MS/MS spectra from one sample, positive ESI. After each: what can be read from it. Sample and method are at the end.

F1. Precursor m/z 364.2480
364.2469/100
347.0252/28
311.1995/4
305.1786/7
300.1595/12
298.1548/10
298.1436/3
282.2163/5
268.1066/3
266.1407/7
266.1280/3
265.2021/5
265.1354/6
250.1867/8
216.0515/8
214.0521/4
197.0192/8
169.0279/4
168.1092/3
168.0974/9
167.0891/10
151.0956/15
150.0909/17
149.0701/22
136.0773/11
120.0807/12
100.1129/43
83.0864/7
Ion formula probably C21H34NO4+. RT 0.5 min.

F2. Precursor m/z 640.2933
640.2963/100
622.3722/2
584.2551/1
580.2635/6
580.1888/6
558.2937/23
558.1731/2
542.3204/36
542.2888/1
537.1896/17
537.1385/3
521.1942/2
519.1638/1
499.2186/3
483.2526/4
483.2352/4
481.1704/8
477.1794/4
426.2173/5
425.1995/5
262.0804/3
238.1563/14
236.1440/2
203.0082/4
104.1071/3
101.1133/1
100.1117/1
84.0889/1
Losses from the precursor: H3PO4 to 542.3204. Fragments with one fitting formula: 104.1071 C5H14NO+. RT 1.4 min.

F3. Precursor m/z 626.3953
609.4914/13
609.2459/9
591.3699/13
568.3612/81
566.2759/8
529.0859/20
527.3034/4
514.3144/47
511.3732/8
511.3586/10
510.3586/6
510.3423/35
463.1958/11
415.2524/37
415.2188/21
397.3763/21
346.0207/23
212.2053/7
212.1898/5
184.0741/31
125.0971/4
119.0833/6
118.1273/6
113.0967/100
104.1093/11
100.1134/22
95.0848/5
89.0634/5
Fragments with one fitting formula: 113.0967 C7H13O+, 95.0848 C7H11+. RT 2.0 min.

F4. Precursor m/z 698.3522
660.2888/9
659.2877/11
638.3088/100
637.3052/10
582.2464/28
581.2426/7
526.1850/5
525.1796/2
Candidate ion formulas, none certain: C38H52NO11+ 0.13. RT 2.6 min.

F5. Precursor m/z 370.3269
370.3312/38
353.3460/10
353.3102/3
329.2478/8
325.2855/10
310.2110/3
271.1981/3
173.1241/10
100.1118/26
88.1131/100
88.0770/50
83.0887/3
Fragments with one fitting formula: 100.1118 C6H14N+, 88.1131 C5H14N+. RT 3.0 min.

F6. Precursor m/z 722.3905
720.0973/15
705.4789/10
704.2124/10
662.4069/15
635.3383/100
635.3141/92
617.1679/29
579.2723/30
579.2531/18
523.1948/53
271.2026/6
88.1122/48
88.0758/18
Fragments with one fitting formula: 88.1122 C5H14N+, 88.0758 C4H10NO+. RT 3.7 min.

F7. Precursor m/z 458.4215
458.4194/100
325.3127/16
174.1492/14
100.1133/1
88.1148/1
Ion formula probably C27H56NO4+. This scan alone may not settle the call. RT 5.2 min.

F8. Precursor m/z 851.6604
811.6643/3
792.5652/2
791.5076/15
764.6142/4
752.5559/100 <C41H80NNaO7P+ (loss of C6H13N)>
611.5417/9
484.2879/3
392.2912/18
361.2755/26
184.0732/11
Ion formula probably C47H93N2NaO7P+. Another ion of the same compound would help confirm this. RT 7.2 min.

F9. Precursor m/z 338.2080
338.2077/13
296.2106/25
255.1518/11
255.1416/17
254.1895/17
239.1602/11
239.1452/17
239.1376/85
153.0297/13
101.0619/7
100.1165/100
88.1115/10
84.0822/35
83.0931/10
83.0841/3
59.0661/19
Fragments with one fitting formula: 153.0297 C6H5N2O3+, 88.1115 C5H14N+. RT 7.5 min.

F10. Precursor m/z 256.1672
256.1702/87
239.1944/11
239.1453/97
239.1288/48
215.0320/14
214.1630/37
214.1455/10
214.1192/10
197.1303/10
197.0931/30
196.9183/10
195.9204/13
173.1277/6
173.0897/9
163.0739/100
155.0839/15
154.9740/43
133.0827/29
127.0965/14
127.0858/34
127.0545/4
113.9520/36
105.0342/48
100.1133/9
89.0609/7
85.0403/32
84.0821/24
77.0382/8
Fragments with one fitting formula: 85.0403 C3H5N2O+, 77.0382 C6H5+. RT 8.1 min.

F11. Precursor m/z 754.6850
754.6928/100 <C46H92NO6+ (precursor)>
737.6587/2
737.4958/1
736.6949/4
695.5473/2
593.5506/2 <C38H73O4+>
579.5335/1 <C37H71O4+>
565.5280/8
565.5070/2
565.4982/1
551.5086/5
551.4861/3
537.4889/13 <C34H65O4+>
523.4739/5 <C33H63O4+>
509.4567/17 <C32H61O4+>
495.4422/20 <C31H59O4+>
481.4292/28
467.4106/8 <C29H55O4+>
453.3955/6 <C28H53O4+>
369.3729/1
100.1231/1
95.0886/1
88.1118/4
88.0767/2
The ion is C46H92NO6+. Likely class: Glycerolipids. RT 9.9 min.

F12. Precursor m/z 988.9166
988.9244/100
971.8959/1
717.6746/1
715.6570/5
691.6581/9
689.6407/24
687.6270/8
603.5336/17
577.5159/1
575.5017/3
Ion formula probably C63H120NO6+. The selected precursor is its M+2 isotope peak. RT 11.5 min.

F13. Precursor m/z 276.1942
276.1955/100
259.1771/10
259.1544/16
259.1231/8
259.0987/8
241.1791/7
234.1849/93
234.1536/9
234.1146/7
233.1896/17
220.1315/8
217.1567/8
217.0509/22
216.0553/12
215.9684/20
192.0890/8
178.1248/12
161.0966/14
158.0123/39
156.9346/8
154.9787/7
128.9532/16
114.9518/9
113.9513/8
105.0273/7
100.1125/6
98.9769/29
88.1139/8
Losses from the precursor: C2H2O to 234.1849, HNCO to 233.1896. Fragments with one fitting formula: 100.1125 C6H14N+. RT 11.9 min.

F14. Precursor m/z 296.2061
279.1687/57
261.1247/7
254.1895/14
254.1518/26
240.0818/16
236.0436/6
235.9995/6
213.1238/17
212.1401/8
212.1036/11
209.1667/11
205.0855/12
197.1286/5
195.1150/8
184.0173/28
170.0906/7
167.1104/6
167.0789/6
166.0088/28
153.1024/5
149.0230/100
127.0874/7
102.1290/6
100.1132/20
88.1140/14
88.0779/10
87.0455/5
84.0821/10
Fragments with one fitting formula: 127.0874 C6H11N2O+, 100.1132 C6H14N+. RT 12.3 min.

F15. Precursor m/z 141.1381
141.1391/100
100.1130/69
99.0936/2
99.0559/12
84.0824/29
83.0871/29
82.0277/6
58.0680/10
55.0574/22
Ion formula probably C8H17N2+. RT 12.3 min.

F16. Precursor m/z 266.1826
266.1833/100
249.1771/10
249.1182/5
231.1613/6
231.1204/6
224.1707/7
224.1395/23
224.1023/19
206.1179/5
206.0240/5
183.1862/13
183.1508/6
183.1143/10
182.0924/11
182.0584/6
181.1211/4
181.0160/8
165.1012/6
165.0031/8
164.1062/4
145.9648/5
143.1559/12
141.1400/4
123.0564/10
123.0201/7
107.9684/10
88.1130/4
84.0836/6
Unassigned. RT 14.1 min.

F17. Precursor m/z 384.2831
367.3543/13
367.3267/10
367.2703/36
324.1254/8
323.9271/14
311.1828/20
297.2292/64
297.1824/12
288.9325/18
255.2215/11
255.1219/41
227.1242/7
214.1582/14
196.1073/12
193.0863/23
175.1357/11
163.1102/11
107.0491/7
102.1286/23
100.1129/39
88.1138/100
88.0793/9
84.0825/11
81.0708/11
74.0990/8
Fragments with one fitting formula: 102.1286 C6H16N+, 100.1129 C6H14N+, 81.0708 C6H9+. RT 14.8 min.

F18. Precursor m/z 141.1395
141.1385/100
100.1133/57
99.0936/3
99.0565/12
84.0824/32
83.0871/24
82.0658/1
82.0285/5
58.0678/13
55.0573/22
Ion formula probably C8H17N2+. RT 15.3 min.

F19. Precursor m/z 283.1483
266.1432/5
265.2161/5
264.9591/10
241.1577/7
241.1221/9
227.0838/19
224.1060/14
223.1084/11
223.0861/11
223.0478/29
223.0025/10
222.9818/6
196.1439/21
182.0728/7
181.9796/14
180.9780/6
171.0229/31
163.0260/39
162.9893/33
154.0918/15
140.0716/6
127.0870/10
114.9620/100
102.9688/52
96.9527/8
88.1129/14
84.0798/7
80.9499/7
Fragments with one fitting formula: 140.0716 C7H10NO2+, 127.0870 C6H11N2O+, 88.1129 C5H14N+. RT 16.4 min.

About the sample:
Source: Homo sapiens
Study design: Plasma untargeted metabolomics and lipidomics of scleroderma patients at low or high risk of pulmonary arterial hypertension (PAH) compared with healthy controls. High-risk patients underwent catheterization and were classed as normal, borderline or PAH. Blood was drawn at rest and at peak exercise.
Run details: treatment: rest; material: plasma; clinical group: scleroderma, high risk, borderline pulmonary pressures; method: reversed-phase LC-MS, positive mode, QTOF
Data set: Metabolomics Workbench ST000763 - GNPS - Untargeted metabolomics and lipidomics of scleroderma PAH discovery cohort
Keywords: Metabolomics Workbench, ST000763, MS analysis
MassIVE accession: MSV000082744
